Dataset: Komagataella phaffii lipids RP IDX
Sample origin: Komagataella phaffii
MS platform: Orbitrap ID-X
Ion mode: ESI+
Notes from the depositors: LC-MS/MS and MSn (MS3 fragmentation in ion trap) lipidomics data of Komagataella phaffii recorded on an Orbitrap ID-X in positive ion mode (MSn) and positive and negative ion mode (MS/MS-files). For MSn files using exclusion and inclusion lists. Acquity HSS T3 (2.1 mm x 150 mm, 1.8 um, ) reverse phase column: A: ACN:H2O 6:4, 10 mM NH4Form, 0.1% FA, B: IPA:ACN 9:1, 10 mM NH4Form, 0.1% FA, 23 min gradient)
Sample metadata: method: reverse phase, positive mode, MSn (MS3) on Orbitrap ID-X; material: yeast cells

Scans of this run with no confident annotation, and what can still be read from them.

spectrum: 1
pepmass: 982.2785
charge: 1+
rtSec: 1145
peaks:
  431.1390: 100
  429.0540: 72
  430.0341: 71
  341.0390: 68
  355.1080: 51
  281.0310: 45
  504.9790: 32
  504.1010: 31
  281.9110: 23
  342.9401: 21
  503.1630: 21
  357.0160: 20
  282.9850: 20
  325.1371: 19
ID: Likely siloxane background ion. This scan alone may not settle the call. Estimated probability 0.93.

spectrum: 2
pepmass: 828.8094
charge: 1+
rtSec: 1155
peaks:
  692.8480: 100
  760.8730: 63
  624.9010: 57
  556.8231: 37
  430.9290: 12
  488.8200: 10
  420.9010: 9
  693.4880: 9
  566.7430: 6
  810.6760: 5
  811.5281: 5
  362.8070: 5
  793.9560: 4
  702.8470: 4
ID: Reads as salt cluster ion (C11H11O22ClNa13+). This scan alone may not settle the call. Estimated probability 0.80.

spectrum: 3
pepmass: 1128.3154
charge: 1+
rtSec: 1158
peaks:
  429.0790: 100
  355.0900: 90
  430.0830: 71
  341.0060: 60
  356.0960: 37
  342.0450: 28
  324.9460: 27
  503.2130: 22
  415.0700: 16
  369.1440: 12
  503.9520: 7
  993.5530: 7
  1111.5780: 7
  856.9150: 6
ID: Likely siloxane background ion. This scan alone may not settle the call. Estimated probability 0.93.

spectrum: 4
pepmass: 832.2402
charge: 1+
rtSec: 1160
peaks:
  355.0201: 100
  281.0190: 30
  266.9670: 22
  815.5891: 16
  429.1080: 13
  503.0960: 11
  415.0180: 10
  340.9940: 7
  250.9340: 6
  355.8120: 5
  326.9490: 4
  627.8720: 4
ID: Likely siloxane background ion. This scan alone may not settle the call. Estimated probability 0.93.

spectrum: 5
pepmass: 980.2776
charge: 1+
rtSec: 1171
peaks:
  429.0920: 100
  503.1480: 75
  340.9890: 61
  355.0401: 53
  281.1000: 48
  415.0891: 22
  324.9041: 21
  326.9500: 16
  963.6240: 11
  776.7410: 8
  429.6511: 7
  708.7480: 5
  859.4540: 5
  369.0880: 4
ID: Likely siloxane background ion. This scan alone may not settle the call. Estimated probability 0.93.

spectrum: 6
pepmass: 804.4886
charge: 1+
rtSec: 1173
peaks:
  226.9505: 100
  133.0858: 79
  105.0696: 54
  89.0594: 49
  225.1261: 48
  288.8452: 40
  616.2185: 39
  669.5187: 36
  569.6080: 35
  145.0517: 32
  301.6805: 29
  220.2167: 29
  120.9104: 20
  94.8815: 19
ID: Small ions: 133.0858 C6H13O3+, 105.0696 C8H9+, 89.0594 C4H9O2+. Commonly read as 133.0858 (polyethylene glycol unit), 89.0594 (polyethylene glycol unit), though other structures fit.

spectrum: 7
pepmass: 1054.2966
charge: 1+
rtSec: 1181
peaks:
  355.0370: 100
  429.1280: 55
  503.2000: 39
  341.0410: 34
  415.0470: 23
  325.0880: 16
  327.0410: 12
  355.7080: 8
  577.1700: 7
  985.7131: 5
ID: Likely siloxane background ion. This scan alone may not settle the call. Estimated probability 0.93.

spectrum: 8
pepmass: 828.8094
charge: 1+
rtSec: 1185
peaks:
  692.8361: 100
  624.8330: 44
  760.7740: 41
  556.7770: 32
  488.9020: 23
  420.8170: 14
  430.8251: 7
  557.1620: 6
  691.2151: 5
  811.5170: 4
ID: Reads as salt cluster ion (C11H11O22ClNa13+). This scan alone may not settle the call. Estimated probability 0.80.

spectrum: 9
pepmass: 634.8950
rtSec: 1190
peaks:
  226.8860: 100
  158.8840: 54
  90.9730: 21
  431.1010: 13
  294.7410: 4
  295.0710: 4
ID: Likely inorganic or metal-containing ion. Estimated probability 0.65.

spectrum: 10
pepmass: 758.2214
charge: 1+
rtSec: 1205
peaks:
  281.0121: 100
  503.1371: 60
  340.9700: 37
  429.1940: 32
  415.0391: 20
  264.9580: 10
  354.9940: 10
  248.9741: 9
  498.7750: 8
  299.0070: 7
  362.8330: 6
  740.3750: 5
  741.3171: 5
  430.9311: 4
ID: Likely siloxane background ion. This scan alone may not settle the call. Estimated probability 0.93.

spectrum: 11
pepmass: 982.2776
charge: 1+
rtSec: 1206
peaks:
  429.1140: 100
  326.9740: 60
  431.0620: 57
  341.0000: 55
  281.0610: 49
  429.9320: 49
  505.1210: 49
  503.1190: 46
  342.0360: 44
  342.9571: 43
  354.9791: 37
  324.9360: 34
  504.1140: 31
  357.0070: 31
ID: Likely siloxane background ion. This scan alone may not settle the call. Estimated probability 0.93.

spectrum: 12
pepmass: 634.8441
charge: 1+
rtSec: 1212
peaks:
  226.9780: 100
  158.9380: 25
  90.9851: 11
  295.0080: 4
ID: Likely inorganic or metal-containing ion. Estimated probability 0.65.

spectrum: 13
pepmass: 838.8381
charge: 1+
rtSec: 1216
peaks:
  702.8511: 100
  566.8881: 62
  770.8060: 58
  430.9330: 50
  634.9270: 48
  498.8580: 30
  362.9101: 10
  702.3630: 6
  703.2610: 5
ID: Reads as salt cluster ion (C12H8O20F6Na11+). This scan alone may not settle the call. Estimated probability 0.88.

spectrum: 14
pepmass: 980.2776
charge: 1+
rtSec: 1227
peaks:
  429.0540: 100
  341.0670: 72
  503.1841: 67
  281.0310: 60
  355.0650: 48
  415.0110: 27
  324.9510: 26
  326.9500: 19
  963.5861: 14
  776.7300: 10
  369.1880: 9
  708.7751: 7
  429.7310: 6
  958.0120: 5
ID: Likely siloxane background ion. This scan alone may not settle the call. Estimated probability 0.93.

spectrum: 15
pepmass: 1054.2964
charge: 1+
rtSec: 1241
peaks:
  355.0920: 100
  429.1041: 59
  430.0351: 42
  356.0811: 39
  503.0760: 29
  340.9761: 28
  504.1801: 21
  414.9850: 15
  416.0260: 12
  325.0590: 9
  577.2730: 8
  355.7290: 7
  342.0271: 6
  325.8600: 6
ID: Likely siloxane background ion. This scan alone may not settle the call. Estimated probability 0.93.

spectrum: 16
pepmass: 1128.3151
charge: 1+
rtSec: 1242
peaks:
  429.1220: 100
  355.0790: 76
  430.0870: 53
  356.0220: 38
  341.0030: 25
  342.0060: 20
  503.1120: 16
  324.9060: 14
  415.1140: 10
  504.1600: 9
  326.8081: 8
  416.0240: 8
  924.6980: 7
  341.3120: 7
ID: Likely siloxane background ion. This scan alone may not settle the call. Estimated probability 0.93.

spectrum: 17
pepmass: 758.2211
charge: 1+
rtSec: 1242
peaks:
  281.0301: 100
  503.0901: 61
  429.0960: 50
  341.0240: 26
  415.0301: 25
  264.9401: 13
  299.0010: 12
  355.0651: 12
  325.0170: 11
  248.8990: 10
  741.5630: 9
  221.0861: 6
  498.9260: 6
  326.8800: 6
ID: Likely siloxane background ion. This scan alone may not settle the call. Estimated probability 0.93.

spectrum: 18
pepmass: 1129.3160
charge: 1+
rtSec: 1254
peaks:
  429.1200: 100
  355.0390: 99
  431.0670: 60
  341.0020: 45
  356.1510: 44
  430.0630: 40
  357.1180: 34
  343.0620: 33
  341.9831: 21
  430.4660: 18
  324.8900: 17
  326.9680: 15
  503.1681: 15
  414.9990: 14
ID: Likely siloxane background ion. This scan alone may not settle the call. Estimated probability 0.93.

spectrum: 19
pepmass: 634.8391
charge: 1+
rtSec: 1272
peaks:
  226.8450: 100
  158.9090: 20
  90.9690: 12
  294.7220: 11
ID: Likely inorganic or metal-containing ion. Estimated probability 0.65.

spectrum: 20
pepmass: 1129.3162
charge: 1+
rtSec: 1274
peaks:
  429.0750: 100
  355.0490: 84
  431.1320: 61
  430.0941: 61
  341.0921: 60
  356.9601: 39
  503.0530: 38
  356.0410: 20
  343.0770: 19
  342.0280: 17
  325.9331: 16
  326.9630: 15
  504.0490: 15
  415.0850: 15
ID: Likely siloxane background ion. This scan alone may not settle the call. Estimated probability 0.93.

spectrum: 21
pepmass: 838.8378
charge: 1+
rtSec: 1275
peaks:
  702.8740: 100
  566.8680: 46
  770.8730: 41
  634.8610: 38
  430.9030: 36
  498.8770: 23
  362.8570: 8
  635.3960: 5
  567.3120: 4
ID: Reads as salt cluster ion (C12H8O20F6Na11+). This scan alone may not settle the call. Estimated probability 0.88.

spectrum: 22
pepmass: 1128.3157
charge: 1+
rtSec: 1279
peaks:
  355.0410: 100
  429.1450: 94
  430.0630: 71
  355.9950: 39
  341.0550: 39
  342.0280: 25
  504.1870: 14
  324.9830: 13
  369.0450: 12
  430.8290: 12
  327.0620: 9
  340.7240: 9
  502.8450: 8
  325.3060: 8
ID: Likely siloxane background ion. This scan alone may not settle the call. Estimated probability 0.93.

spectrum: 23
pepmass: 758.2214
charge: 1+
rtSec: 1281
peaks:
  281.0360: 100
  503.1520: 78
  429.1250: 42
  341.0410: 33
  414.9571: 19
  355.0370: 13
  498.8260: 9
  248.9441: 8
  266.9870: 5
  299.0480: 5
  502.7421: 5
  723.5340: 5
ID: Likely siloxane background ion. This scan alone may not settle the call. Estimated probability 0.93.

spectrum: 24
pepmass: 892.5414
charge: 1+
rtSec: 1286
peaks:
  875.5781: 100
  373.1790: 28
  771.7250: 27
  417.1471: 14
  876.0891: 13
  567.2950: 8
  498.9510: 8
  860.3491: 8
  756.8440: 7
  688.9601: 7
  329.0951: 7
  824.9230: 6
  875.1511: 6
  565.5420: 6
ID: Tentative composition C48H78NO14+. This scan alone may not settle the call. Some main peaks are unassigned, so the spectrum may be mixed.

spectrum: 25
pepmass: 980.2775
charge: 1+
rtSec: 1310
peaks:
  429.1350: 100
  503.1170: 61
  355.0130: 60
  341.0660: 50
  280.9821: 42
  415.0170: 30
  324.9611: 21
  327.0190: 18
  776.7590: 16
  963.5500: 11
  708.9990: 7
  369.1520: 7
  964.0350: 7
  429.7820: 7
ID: Likely siloxane background ion. This scan alone may not settle the call. Estimated probability 0.93.

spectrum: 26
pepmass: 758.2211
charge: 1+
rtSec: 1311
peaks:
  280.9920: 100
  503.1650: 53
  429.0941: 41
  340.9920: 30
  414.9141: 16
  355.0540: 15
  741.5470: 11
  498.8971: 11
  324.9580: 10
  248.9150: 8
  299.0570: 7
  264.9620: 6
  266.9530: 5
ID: Likely siloxane background ion. This scan alone may not settle the call. Estimated probability 0.93.

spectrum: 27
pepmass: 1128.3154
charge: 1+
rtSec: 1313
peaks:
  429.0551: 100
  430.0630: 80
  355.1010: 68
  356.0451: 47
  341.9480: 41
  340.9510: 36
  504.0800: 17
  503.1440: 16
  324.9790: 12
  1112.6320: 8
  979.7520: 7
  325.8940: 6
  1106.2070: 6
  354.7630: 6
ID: Likely siloxane background ion. This scan alone may not settle the call. Estimated probability 0.93.

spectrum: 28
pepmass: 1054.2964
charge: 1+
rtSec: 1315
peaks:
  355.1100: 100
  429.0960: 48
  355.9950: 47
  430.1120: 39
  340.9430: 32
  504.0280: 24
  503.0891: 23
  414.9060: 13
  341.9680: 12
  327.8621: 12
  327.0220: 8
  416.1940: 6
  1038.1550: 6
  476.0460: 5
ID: Likely siloxane background ion. This scan alone may not settle the call. Estimated probability 0.93.

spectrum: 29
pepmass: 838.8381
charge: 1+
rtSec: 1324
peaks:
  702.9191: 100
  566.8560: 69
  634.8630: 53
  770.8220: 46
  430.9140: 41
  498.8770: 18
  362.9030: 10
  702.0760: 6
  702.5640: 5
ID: Reads as salt cluster ion (C12H8O20F6Na11+). This scan alone may not settle the call. Estimated probability 0.88.

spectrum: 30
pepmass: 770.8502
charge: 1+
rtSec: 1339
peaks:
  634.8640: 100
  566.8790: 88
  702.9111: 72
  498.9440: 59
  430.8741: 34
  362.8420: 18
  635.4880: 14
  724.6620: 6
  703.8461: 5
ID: Reads as salt cluster ion (C11H7O18F6Na10+). This scan alone may not settle the call. Estimated probability 0.88.

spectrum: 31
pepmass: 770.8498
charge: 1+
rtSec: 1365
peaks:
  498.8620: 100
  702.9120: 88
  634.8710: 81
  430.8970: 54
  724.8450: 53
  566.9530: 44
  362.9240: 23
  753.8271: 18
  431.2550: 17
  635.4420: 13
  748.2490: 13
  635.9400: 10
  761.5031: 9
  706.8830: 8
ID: Reads as salt cluster ion (C11H7O18F6Na10+). This scan alone may not settle the call. Estimated probability 0.87.
